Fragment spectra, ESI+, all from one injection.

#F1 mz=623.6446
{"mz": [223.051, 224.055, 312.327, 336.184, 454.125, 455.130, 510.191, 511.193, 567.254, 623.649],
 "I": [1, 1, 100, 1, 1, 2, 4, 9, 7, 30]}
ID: Best ion formula, uncertain: C40H83N2O2+. Estimated probability 0.70. Observed at 282 s.
Fragment ions: 623.649 = C40H83N2O2+ (precursor); 312.327 = C20H42NO+

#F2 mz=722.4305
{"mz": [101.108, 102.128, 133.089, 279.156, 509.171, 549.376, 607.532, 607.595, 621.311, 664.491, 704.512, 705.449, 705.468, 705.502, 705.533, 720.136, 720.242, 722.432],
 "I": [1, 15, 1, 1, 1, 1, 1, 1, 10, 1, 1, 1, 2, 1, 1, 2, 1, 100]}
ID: Fragments with one fitting formula: 102.128 C6H16N+, 101.108 C5H13N2+. Observed at 286 s.

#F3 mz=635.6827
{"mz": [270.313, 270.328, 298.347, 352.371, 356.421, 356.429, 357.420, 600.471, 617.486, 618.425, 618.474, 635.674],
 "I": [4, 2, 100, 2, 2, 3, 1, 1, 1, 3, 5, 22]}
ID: Tentative formulas, best first: C42H87N2O+ (score 0.27, explains 45%). Observed at 273 s.

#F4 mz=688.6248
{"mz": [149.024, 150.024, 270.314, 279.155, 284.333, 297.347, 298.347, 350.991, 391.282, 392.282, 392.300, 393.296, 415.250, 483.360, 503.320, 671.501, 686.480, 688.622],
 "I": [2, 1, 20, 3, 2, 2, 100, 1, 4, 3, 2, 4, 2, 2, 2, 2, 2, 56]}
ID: Tentative formulas, best first: C44H82NO4+ (score 0.66, explains 49%). If C44H82NO4+: fragments: 391.282 C24H39O4+, 298.347 C20H44N+, 270.314 C18H40N+. Observed at 273 s.

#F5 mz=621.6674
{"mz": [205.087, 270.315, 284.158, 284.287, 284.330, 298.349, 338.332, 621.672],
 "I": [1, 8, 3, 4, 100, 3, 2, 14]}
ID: Best ion formula, uncertain: C41H85N2O+. Estimated probability 0.58. Observed at 273 s.
Fragment ions: 284.330 = C19H42N+; 270.315 = C18H40N+

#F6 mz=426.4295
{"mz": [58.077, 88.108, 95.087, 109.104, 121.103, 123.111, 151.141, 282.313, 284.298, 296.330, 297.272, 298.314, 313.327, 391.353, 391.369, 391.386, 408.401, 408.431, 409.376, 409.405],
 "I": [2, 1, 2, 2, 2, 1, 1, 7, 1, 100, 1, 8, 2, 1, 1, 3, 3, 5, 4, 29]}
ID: Tentative formulas, best first: C27H56NO2+ (score 0.70, explains 45%). If C27H56NO2+: assigned ions: 409.405 C27H53O2+, 296.330 C20H42N+, 282.313 C19H40N+. Observed at 277 s.

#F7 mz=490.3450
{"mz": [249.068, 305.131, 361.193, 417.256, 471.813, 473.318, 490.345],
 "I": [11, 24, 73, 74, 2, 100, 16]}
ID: Best ion formula, uncertain: C29H49NO3P+. Estimated probability 0.78. Observed at 275 s.
Chance of each structure for C29H45O3P [M+NH4]+: bis(2,4-ditert-butylphenyl) methyl phosphite, COP(Oc1ccc(C(C)(C)C)cc1C(C)(C)C)Oc1ccc(C(C)(C)C)cc1C(C)(C)C: 0.30; CC(C)(C)c1ccc(OP(C)(=O)Oc2ccc(C(C)(C)C)cc2C(C)(C)C)c(C(C)(C)C)c1: 0.11; none of these: 0.59
Fragment ions: 490.345 = C29H49NO3P+ (precursor); 473.318 = C29H46O3P+ (loss of NH3); 417.256 = C25H38O3P+ (loss of C4H11N); 361.193 = C21H30O3P+ (loss of C8H19N); 305.131 = C17H22O3P+ (loss of C12H27N); 249.068 = C13H14O3P+

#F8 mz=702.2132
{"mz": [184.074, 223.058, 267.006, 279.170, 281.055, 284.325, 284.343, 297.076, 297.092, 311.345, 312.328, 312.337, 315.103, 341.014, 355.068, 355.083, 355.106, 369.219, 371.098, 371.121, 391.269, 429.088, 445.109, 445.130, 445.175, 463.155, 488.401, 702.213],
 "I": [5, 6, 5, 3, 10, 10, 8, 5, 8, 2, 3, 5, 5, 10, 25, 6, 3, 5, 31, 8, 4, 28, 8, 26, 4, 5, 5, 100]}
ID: Reads as siloxane background ion. This scan alone may not settle the call. Estimated probability 0.93. Observed at 289 s.

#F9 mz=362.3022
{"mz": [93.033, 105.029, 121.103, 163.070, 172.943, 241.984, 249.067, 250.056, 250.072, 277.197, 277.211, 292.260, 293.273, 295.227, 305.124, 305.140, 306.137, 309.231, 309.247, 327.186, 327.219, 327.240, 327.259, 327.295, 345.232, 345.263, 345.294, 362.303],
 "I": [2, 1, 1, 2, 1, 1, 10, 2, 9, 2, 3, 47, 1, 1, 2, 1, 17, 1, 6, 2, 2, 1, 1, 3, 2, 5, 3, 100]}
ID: Best ion formula, uncertain: C21H41NNaO2+. Another ion of the same compound would help confirm this. Estimated probability 0.65. Observed at 274 s.
Fragment ions: 362.303 = C21H41NNaO2+ (precursor); 292.260 = C17H35NNaO+ (loss of C4H6O)

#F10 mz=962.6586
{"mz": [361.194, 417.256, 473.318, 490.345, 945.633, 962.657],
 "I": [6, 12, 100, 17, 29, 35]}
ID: Best ion formula, uncertain: C58H94NO6P2+. Another ion of the same compound would help confirm this. Estimated probability 0.70. Observed at 279 s.
Fragment ions: 962.657 = C58H94NO6P2+ (precursor); 945.633 = C58H91O6P2+ (loss of NH3)

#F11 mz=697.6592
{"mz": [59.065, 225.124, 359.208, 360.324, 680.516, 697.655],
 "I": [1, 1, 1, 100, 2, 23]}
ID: Best ion formula, uncertain: C44H86N2NaO2+. Another ion of the same compound would help confirm this. Estimated probability 0.74. Observed at 274 s.

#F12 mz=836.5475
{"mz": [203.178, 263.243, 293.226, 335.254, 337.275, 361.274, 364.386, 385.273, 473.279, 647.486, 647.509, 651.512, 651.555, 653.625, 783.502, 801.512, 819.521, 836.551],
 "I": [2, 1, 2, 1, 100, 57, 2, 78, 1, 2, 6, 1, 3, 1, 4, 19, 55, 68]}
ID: Precursor loses NH3 to 819.521. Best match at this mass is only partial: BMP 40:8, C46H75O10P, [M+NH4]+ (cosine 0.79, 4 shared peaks). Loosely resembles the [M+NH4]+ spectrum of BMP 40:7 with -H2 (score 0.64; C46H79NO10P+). Observed at 281 s.

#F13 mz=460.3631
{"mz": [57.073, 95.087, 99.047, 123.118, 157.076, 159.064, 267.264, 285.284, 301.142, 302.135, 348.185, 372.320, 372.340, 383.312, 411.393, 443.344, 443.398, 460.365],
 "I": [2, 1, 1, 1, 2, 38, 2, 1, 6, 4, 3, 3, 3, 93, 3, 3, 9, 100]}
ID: Best ion formula, uncertain: C25H50NO6+. This scan alone may not settle the call. Observed at 285 s.

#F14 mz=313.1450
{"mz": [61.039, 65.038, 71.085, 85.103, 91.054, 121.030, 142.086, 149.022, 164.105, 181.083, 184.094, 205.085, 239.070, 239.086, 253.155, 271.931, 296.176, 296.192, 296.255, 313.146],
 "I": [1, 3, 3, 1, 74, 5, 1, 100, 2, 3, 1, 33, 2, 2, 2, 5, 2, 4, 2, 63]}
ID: [M+H]+ of C19H20O4; probably Benzyl butyl phthalate, CCCCOC(=O)c1ccccc1C(=O)OCc1ccccc1 or a near isomer. Estimated probability 0.72. Observed at 293 s.
Chance of each structure for C19H20O4 [M+H]+: Benzyl butyl phthalate, CCCCOC(=O)c1ccccc1C(=O)OCc1ccccc1: 0.72; none of these: 0.28
Fragment ions: 313.146 = C19H21O4+ (precursor); 205.085 = C12H13O3+ (loss of C7H8O); 149.022 = C8H5O3+ (loss of C11H16O); 91.054 = C7H7+

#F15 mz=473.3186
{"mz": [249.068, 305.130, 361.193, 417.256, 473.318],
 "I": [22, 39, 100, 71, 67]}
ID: Best ion formula, uncertain: C29H46O3P+. Estimated probability 0.72. Observed at 275 s.
Chance of each structure for C29H45O3P [M+H]+: CC(C)(C)c1ccc(OP(C)(=O)Oc2ccc(C(C)(C)C)cc2C(C)(C)C)c(C(C)(C)C)c1: 0.30; bis(2,4-ditert-butylphenyl) methyl phosphite, COP(Oc1ccc(C(C)(C)C)cc1C(C)(C)C)Oc1ccc(C(C)(C)C)cc1C(C)(C)C: 0.11; Cc1cc(C(C)(C)C)c(OP(O)Oc2ccc(C(C)(C)C)cc2C(C)(C)C)c(C(C)(C)C)c1: 0.04; Cc1cc(C(C)(C)C)cc(C(C)(C)C)c1OP(O)Oc1ccc(C(C)(C)C)cc1C(C)(C)C: 0.03; none of these: 0.52
Fragment ions: 473.318 = C29H46O3P+ (precursor); 417.256 = C25H38O3P+ (loss of C4H8); 361.193 = C21H30O3P+ (loss of C8H16); 305.130 = C17H22O3P+ (loss of C12H24); 249.068 = C13H14O3P+

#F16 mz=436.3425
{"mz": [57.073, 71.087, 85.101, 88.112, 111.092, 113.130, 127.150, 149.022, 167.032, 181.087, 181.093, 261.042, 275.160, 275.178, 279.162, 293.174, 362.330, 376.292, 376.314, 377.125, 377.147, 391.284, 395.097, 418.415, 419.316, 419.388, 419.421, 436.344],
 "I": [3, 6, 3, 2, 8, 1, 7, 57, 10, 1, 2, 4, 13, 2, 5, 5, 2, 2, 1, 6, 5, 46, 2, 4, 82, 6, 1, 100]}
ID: Ion C26H46NO4+, likely [M+NH4]+ of C26H42O4; structure open. This scan alone may not settle the call. Estimated probability 0.88. Observed at 291 s.
Fragment ions: 436.344 = C26H46NO4+ (precursor); 419.316 = C26H43O4+ (loss of NH3); 391.284 = C24H39O4+ (loss of C2H7N); 293.174 = C17H25O4+ (loss of C9H21N); 149.022 = C8H5O3+; 85.101 = C6H13+

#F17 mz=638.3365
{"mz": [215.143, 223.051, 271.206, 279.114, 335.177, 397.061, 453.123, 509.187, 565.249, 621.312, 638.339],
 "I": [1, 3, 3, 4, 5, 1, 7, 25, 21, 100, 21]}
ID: Best ion formula, uncertain: C33H54NO7P2+. Estimated probability 0.59. Observed at 283 s.
Chance of each structure for C33H50O7P2 [M+NH4]+: CC(C)(C)c1ccc(OP2OCC3(CO2)COP(=O)(Oc2ccc(C(C)(C)C)cc2C(C)(C)C)OC3)c(C(C)(C)C)c1: 0.39; none of these: 0.61
Fragment ions: 638.339 = C33H54NO7P2+ (precursor); 621.312 = C33H51O7P2+ (loss of NH3); 565.249 = C29H43O7P2+ (loss of C4H11N); 509.187 = C25H35O7P2+ (loss of C8H19N); 453.123 = C21H27O7P2+ (loss of C12H27N)

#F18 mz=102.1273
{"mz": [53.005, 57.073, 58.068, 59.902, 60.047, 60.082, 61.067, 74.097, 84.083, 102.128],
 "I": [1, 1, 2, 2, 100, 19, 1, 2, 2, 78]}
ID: Best ion formula, uncertain: C6H16N+. Observed at 289 s.

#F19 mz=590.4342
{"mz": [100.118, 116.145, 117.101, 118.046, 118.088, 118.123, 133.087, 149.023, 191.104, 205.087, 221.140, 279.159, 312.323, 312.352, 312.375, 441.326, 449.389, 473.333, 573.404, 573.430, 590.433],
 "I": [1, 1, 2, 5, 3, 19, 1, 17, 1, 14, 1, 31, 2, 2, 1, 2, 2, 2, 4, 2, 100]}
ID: Precursor loses NH3 to 573.404. Fragments with one fitting formula: 118.123 C6H16NO+, 117.101 C5H13N2O+. Observed at 277 s.

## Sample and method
Species: Mus musculus
Strain: C57BL/6
Material: dorsal root ganglia
Time: 24 weeks of age
Treatment: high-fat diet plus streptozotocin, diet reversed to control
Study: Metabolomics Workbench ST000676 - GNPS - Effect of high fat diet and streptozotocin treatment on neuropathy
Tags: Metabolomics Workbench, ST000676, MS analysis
